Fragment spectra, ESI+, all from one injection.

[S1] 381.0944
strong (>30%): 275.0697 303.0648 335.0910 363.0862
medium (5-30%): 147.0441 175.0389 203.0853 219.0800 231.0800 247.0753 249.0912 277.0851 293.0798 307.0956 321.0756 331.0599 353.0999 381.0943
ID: Precursor loses CH2O2 to 335.0910, C2H2O3 to 307.0956. Formula: undetermined. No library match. Retention time: 290 s.

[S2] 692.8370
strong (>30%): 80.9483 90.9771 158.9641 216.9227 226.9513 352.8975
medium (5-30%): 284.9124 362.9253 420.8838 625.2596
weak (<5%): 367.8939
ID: Likely inorganic or metal-containing ion. Retention time: 638 s.

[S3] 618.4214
strong (>30%): 138.0913 [C8H12NO+] 456.3679 [C26H50NO5+]
medium (5-30%): 95.0496 [C6H7O+] 126.0911 [C7H12NO+] 139.0753 [C8H11O2+] 156.1016 [C8H14NO2+] 174.1127 [C8H16NO3+] 438.3578 [C26H48NO4+] 618.4230 [precursor]
weak (<5%): 82.0657 83.0860 93.0698 [C7H9+] 94.0657 95.0859 110.0969 [C7H12N+] 120.0810 [C8H10N+] 121.0650 [C8H9O+] 300.2894 [C18H38NO2+]
ID: Best ion formula, uncertain: C32H60NO10+. Retention time: 378 s.

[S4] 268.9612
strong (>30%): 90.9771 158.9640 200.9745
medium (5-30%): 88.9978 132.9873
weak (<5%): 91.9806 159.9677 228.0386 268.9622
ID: Likely inorganic or metal-containing ion. Retention time: 720 s.

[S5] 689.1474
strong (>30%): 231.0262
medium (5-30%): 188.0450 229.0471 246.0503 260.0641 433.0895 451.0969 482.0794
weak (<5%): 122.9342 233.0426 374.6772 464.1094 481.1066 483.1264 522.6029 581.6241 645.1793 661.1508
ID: Formula: undetermined. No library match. Retention time: 298 s.

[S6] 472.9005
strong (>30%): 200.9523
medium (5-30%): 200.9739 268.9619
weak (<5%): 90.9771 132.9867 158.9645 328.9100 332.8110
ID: Likely inorganic or metal-containing ion. Retention time: 496 s.

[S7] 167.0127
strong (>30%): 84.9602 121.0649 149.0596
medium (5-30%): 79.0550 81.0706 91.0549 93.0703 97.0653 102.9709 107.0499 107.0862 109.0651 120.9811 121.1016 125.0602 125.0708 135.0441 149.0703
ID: Formula: undetermined. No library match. Retention time: 900 s.

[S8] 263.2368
strong (>30%): 81.0704 [C6H9+] 95.0860 [C7H11+] 109.1014 [C8H13+] 245.2258 263.2366 [precursor]
medium (5-30%): 79.0549 [C6H7+] 83.0860 [C6H11+] 93.0702 [C7H9+] 107.0856 [C8H11+] 119.0859 [C9H11+] 121.1014 [C9H13+] 123.1170 [C9H15+] 133.1012 [C10H13+] 147.1164 [C11H15+] 149.1326 [C11H17+] 161.1326 [C12H17+] 163.1481 [C12H19+] 165.1634 [C12H21+ loss of C6H10O]
ID: The ion is C18H31O+. Likely class: Fatty Acyls. Retention time: 518 s.

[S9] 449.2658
strong (>30%): 169.0261 [C4H10O5P+] 337.2733
medium (5-30%): 81.0704 [C6H9+] 83.0860 [C6H11+] 93.0704 [C7H9+] 95.0859 [C7H11+] 109.1016 [C8H13+] 113.0000 [CH6O4P+] 123.1173 [C9H15+] 245.2267 [C18H29+]
weak (<5%): 79.0548 [C6H7+] 97.1018 [C7H13+] 105.0706 107.0860 [C8H11+] 133.1012 [C10H13+] 147.1165 187.0361 263.2365
ID: Ion C22H42O7P+, likely [M+H]+ of C22H41O7P; structure open. Likely class: Glycerophospholipids. Retention time: 423 s.
Ranked candidates for C22H41O7P [M+H]+: CCCCCC=CCC=CCCCCCCCC(=O)OCC(O)COP(=O)(O)OC (0.44); CCCCCC=CCC=CCCCCCCCC(=O)OC(CO)COP(=O)(O)OC (in silico) (0.05); not listed (0.51)

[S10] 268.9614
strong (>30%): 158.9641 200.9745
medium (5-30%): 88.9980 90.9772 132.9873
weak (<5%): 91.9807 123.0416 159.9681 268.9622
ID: Likely inorganic or metal-containing ion. Retention time: 827 s.

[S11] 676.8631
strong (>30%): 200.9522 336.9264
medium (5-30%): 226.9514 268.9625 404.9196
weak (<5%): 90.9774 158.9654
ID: Likely inorganic or metal-containing ion. Retention time: 620 s.

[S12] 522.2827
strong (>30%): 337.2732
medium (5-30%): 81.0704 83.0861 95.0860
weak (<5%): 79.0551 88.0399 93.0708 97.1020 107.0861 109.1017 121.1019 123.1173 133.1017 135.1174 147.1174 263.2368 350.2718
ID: The ion is C24H45NO9P+. Retention time: 402 s.

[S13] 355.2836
strong (>30%): 81.0704 [C6H9+] 95.0860 [C7H11+] 109.1014 [C8H13+] 121.1013 [C9H13+] 123.1169 [C9H15+] 245.2261 [C18H29+] 263.2365 337.2738 [C21H37O3+ loss of H2O]
medium (5-30%): 83.0861 [C6H11+] 93.0704 [C7H9+] 97.1017 [C7H13+] 107.0859 [C8H11+] 133.1014 [C10H13+] 135.1170 [C10H15+] 147.1168 [C11H15+] 149.1323 [C11H17+] 163.1482 [C12H19+] 175.1482 [C13H19+]
ID: Ion C21H39O4+, likely [M+H]+ of C21H38O4; structure open. Retention time: 322 s.

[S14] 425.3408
strong (>30%): 165.0909 [C10H13O2+]
medium (5-30%): 81.0704 [C6H9+] 90.9771 95.0858 [C7H11+] 109.1017 [C8H13+] 205.1221 [C13H17O2+] 220.9345 288.9202 425.3409 [precursor]
weak (<5%): 83.0860 97.1017 123.1170 137.1324 149.0959 177.0910 189.0911 203.1069
ID: Ion C29H45O2+, likely [M+H]+ of C29H44O2; structure open. Likely class: Prenol lipids. Retention time: 520 s.
Ranked candidates for C29H44O2 [M+H]+: alpha-Tocotrienol, CC(C)=CCCC(C)=CCCC(C)=CCCC1(C)CCc2c(C)c(O)c(C)c(C)c2O1 (0.48); C=C(CCC=C(C)CCC=C(C)CCC=C(C)C)CCc1c(C)c(O)c(C)c(C)c1O (0.11); C=CC(=C(C)CCC=C(C)CCCC(C)C)C1(C)CCc2c(C)c(O)c(C)c(C)c2O1 (0.05); not listed (0.36)

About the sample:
Sample origin: Stachytarpheta cayennensis
MS platform: Q Exactive
Material: plant
Latitude and longitude as deposited: 21.63 N, 158.04 W
Method: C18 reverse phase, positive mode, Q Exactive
Extract: methanol-water (4:1)
Project: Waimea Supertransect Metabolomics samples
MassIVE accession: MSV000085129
